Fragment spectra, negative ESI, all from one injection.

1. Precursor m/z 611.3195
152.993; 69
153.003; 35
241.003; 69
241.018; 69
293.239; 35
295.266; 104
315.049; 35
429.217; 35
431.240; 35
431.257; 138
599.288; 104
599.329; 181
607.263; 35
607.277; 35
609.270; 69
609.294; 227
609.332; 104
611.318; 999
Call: Best ion formula, uncertain: C28H52O12P-. It comes off at 242 s.

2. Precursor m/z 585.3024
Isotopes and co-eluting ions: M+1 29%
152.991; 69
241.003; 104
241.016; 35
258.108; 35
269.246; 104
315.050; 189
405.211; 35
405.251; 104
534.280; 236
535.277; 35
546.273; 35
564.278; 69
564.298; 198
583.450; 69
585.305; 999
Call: A weak lead: LPI 17:0, C26H51O12P, [M-H]-. Confidence 0.51. It comes off at 243 s.
Peak formulas, by exact mass: 585.305 C26H50O12P- precursor; 405.251 C20H37O8-; 405.211 C19H33O9-; 269.246 C17H33O2-

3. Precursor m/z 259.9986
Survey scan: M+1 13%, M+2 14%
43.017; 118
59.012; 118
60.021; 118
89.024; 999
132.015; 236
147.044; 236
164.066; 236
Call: Fragments with one fitting formula: 89.024 C3H5O3-. Tentative formulas, best first: C9H8Cl2N3O2- 0.12. It comes off at 246 s.

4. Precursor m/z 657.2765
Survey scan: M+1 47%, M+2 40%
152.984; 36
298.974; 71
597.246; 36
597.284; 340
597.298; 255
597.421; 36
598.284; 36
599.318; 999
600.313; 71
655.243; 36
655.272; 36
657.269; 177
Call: Best ion formula, uncertain: C29H51ClO12P-. This ion alone may not settle the call. Some main peaks are unassigned, so the spectrum may be mixed. It comes off at 242 s.

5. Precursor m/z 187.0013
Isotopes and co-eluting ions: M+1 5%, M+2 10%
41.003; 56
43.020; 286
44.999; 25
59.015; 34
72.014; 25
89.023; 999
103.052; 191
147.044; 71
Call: Composition C8H4NaO4-; not identified further. This ion alone may not settle the call. Some main peaks are unassigned, so the spectrum may be mixed. It comes off at 246 s.

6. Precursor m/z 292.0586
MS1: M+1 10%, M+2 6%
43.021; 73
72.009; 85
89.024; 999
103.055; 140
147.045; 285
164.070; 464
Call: Tentative formulas, best first: C10H15NO7P- 0.85. If right, neutral C10H16NO7P, [M-H]-. If C10H15NO7P-: peaks explained: 147.045 C9H7O2-, 103.055 C8H7-, 89.024 C3H5O3-, 72.009 C2H2NO2-. It comes off at 247 s.

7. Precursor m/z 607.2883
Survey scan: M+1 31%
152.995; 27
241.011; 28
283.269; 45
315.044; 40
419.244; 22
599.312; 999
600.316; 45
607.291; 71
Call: Best ion formula, uncertain: C26H49NaO12P-. This ion alone may not settle the call. Some main peaks are unassigned, so the spectrum may be mixed. It comes off at 242 s.

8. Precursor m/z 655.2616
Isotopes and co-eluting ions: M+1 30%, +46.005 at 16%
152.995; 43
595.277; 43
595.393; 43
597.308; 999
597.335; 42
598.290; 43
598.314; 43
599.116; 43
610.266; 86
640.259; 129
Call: Best ion formula, uncertain: C29H49ClO12P-. This ion alone may not settle the call. Some main peaks are unassigned, so the spectrum may be mixed. It comes off at 242 s.

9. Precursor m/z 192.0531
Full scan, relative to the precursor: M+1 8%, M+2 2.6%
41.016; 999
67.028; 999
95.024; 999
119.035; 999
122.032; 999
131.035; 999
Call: Best ion formula, uncertain: C7H6N5O2-. Some main peaks are unassigned, so the spectrum may be mixed. It comes off at 241 s.

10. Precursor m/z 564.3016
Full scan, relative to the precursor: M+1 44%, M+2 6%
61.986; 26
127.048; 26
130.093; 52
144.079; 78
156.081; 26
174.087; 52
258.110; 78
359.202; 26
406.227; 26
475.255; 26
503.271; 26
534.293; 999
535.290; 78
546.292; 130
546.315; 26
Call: Precursor loses H2O to 546.292, CH2O to 534.293. Fragments with one fitting formula: 174.087 C6H12N3O3-. Tentative formulas, best first: C27H42N5O8- 0.09. It comes off at 243 s.

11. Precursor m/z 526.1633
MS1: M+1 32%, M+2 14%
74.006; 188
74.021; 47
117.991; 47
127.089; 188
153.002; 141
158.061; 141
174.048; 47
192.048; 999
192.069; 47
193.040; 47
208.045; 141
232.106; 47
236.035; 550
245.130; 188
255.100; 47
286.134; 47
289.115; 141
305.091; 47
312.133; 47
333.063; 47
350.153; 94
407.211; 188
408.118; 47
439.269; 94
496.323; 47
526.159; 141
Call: Ion C26H28N3O7S-, likely [M-H]- of C26H29N3O7S; structure open. Class: Peptidomimetics. Confidence 0.88. It comes off at 241 s.
Ranked candidates for C26H29N3O7S [M-H]-: 26% CC1(C)SC(C(NC(=O)Cc2ccccc2)C(=O)O)N(C(=O)CNC(=O)Cc2ccccc2)C1C(=O)O; 74% not listed
Peak formulas, by exact mass: 526.159 C26H28N3O7S- precursor; 312.133 C17H18N3O3-; 305.091 C18H13N2O3-; 245.130 C14H17N2O2-; 192.069 C7H14NO3S-; 192.048 C10H10NOS-; 158.061 C10H8NO-; 153.002 C7H5O2S-; 74.006 C2H4NS-

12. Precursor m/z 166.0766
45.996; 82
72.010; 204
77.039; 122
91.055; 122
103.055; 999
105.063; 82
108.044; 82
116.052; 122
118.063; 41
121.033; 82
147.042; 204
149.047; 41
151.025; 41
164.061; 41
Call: Tentatively Phenylalanine, NC(Cc1ccccc1)C(=O)O (C9H11NO2, [M-H]-). What was isolated is the M+2 isotope of that ion. Confidence 0.64. The spectrum may be mixed. It comes off at 247 s.

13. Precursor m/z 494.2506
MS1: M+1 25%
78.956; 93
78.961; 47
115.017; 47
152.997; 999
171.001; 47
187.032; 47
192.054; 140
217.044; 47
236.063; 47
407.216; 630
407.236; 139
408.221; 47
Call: Probably LPS 16:1, C22H42NO9P, as [M-H]-. Confidence 0.88. It comes off at 241 s.
Peak formulas, by exact mass: 152.997 C3H6O5P-; 115.017 CH8O4P-

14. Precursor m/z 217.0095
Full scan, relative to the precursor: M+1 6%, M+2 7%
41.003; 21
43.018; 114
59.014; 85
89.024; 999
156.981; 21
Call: Fragments with one fitting formula: 59.014 C2H3O2-, 43.018 C2H3O-. Tentative formulas, best first: C8H10O3PS- 0.29. It comes off at 246 s.

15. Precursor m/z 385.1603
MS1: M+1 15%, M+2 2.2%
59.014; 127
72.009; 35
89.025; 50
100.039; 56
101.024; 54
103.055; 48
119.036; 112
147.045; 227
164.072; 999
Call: Best ion formula, uncertain: C17H25N2O8-. Confidence 0.59. It comes off at 247 s.
Peak formulas, by exact mass: 164.072 C9H10NO2-; 147.045 C9H7O2-; 119.036 C4H7O4-; 103.055 C8H7-; 101.024 C4H5O3-; 100.039 C4H6NO2-; 89.025 C3H5O3-; 59.014 C2H3O2-

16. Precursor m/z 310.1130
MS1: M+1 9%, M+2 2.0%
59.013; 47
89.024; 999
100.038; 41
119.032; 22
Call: Ion C11H20NO9-, likely [M-H]- of C11H21NO9; structure open. Confidence 0.76. It comes off at 246 s.
Peak formulas, by exact mass: 89.024 C3H5O3-; 59.013 C2H3O2-

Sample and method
Species: Homo sapiens
Instrument: ABI Sciex 6600 TripleTOF
Sample: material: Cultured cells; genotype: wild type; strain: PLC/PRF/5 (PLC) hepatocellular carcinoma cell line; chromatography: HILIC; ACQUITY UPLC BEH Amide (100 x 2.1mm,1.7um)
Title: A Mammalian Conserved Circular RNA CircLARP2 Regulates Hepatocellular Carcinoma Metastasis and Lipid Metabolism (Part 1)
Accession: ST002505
